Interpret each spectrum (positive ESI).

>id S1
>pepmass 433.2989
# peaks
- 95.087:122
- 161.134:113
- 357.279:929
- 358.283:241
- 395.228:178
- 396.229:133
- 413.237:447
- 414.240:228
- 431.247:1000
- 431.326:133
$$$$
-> Not annotated. tR 5.9 min.

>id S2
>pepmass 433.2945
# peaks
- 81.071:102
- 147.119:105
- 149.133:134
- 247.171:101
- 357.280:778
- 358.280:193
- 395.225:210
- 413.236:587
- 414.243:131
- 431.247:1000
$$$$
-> Best ion formula, uncertain: C24H42NaO5+. This ion alone may not settle the call. Much of the strong signal is not assigned to this ion. tR 6.0 min.

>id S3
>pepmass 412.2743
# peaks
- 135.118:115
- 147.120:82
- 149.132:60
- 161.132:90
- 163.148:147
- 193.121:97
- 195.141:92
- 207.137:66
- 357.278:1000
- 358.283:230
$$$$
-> Small ions: 163.148 C12H19+, 161.132 C12H17+, 149.132 C11H17+. tR 6.0 min.

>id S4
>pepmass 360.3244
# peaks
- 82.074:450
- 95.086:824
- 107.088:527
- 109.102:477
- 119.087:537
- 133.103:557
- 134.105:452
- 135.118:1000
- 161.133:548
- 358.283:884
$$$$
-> Best ion formula, uncertain: C24H42NO+. This scan alone may not settle the call. Much of the strong signal is not assigned to this ion. tR 6.0 min.

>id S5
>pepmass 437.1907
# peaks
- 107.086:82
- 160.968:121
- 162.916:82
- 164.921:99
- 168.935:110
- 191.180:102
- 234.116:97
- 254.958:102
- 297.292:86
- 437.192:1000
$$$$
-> Best ion formula, uncertain: C24H30NaO6+. This scan alone may not settle the call. tR 6.2 min.

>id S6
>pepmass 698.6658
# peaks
- 124.938:64
- 158.965:126
- 159.118:54
- 226.950:94
- 288.925:63
- 352.926:115
- 360.325:1000 "C24H42NO+"
- 361.328:411
- 488.901:66
- 685.380:64
$$$$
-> Best ion formula, uncertain: C43H88NO5+. tR 6.2 min.

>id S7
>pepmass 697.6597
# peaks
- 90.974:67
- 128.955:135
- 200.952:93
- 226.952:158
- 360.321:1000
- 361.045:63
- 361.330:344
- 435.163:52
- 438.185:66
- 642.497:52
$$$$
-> Composition C44H86N2NaO2+; not identified further. This scan alone may not settle the call. tR 6.3 min.

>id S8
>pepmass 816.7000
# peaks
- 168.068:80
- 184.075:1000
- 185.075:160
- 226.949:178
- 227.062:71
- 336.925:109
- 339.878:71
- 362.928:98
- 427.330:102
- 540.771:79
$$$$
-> Best ion formula, uncertain: C47H96N2O6P+. The selected precursor is its M+1 isotope peak. tR 6.3 min.

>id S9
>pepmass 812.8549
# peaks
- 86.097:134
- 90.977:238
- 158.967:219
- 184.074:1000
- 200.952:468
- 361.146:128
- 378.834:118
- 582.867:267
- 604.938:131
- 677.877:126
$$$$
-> Small ions: 86.097 C5H12N+. tR 6.4 min.

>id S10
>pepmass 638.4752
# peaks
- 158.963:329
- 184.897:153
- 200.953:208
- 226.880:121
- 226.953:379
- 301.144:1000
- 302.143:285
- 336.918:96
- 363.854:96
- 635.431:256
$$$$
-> Best ion formula, uncertain: C33H69NO8P+. This scan alone may not settle the call. Much of the strong signal is not assigned to this ion. tR 6.5 min.

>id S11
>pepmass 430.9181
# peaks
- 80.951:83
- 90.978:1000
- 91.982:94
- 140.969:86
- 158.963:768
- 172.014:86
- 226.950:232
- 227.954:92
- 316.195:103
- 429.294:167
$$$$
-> Reads as inorganic or metal-containing ion. tR 6.6 min.

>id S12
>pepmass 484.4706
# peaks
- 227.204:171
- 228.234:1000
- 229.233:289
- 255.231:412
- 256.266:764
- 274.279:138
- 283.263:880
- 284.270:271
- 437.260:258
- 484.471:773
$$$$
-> Composition C30H62NO3+; not identified further. This scan alone may not settle the call. tR 6.6 min.

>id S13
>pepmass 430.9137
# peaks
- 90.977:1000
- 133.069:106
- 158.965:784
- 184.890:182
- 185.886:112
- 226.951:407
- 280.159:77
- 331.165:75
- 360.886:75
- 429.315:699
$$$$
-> Reads as inorganic or metal-containing ion. tR 6.6 min.

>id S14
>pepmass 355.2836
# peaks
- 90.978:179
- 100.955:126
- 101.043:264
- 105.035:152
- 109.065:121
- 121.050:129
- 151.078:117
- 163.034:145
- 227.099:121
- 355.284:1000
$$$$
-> Best ion formula, uncertain: C21H39O4+. This scan alone may not settle the call. tR 6.7 min.

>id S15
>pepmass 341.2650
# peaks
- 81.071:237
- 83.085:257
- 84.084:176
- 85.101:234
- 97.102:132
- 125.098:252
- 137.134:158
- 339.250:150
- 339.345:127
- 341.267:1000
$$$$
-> Small ions: 97.102 C7H13+, 85.101 C6H13+, 83.085 C6H11+. tR 6.7 min.

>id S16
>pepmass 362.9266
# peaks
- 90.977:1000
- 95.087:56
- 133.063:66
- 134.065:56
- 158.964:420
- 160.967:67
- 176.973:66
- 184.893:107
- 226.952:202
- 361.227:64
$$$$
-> Reads as inorganic or metal-containing ion. tR 6.7 min.

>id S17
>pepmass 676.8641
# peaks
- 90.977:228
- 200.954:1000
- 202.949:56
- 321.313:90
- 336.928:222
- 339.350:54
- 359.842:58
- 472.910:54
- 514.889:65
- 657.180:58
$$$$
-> Reads as inorganic or metal-containing ion. This scan alone may not settle the call. tR 6.7 min.

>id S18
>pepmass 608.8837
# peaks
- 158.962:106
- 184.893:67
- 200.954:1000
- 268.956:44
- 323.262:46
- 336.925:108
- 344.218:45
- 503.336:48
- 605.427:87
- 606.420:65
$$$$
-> Reads as inorganic or metal-containing ion. This scan alone may not settle the call. tR 6.8 min.

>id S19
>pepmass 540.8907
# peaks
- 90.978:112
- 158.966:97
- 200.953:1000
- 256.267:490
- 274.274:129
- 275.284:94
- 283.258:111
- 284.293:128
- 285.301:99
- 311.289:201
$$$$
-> Reads as inorganic or metal-containing ion. This scan alone may not settle the call. tR 6.8 min.

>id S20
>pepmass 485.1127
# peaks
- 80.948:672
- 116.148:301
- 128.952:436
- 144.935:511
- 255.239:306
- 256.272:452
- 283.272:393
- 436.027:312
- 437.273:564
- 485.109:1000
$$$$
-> Best ion formula, uncertain: C23H21F3N2NaO3S+. This ion alone may not settle the call. Much of the strong signal is not assigned to this ion. tR 6.8 min.

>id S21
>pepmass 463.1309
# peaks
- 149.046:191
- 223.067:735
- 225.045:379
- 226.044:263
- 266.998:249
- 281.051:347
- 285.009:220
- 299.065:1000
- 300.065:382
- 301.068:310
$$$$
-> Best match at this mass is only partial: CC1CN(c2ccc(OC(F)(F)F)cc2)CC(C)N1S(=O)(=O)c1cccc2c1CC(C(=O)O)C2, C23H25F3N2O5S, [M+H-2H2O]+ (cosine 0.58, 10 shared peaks). tR 6.8 min.

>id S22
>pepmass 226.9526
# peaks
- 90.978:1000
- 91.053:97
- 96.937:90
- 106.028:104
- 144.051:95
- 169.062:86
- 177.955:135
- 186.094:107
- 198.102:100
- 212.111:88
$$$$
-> Reads as salt cluster ion (C3H3O6Na4+). This scan alone may not settle the call. tR 6.8 min.

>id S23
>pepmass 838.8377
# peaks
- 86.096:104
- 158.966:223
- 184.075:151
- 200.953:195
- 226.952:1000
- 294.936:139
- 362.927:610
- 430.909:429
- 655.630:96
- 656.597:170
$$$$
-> Reads as salt cluster ion (C9H8O17F12P2Na7+). This scan alone may not settle the call. tR 6.8 min.

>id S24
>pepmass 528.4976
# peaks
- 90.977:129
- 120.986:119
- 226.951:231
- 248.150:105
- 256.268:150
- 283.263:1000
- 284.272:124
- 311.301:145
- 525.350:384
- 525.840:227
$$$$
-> Best ion formula, uncertain: C32H66NO4+. Much of the strong signal is not assigned to this ion. tR 6.8 min.

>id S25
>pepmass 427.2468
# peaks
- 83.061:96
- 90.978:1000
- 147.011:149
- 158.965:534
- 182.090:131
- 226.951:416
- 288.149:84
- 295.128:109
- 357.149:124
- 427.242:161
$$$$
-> Best ion formula, uncertain: C24H36NaO5+. This scan alone may not settle the call. tR 6.9 min.

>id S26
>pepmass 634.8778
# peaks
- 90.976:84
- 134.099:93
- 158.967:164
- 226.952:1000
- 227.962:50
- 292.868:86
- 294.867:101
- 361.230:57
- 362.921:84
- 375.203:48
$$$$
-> Reads as inorganic or metal-containing ion. This scan alone may not settle the call. tR 6.9 min.

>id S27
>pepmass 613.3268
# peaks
- 83.061:1000 "C4H7N2+"
- 84.062:73
- 184.887:60
- 200.955:142
- 201.956:67
- 343.214:89
- 543.146:45
- 555.148:63
- 557.169:430
- 610.326:49
$$$$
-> Best ion formula, uncertain: C34H37N12+. This scan alone may not settle the call. tR 6.9 min.

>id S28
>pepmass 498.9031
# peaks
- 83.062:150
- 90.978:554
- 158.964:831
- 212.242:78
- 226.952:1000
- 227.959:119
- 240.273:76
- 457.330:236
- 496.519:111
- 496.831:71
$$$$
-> Reads as inorganic or metal-containing ion. tR 6.9 min.

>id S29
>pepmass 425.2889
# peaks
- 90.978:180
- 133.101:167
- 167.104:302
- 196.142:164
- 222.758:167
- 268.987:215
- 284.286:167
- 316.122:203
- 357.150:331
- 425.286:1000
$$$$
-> Best ion formula, uncertain: C22H42NaO6+. This scan alone may not settle the call. tR 6.9 min.

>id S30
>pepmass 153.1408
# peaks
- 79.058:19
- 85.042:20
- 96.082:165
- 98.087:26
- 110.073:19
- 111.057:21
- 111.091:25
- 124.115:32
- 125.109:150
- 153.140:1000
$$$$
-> Precursor loses C2H4 to 125.109. tR 6.9 min.

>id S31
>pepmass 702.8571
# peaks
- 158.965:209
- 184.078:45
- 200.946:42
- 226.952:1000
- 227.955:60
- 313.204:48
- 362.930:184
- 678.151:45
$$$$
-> Reads as salt cluster ion (C7H14O21P2Na9+). This scan alone may not settle the call. tR 7.0 min.

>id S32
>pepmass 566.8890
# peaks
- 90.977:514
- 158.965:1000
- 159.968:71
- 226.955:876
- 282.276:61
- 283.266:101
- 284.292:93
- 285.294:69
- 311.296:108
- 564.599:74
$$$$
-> Reads as inorganic or metal-containing ion. tR 7.0 min.

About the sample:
Acquired on: maXis
Extract: methanol
Strain: Parabacteroides johnsonii CL02T12C29
Run type: medium control
Medium: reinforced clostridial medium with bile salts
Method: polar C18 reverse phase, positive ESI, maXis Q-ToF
Time: 72 h anaerobic incubation
Title: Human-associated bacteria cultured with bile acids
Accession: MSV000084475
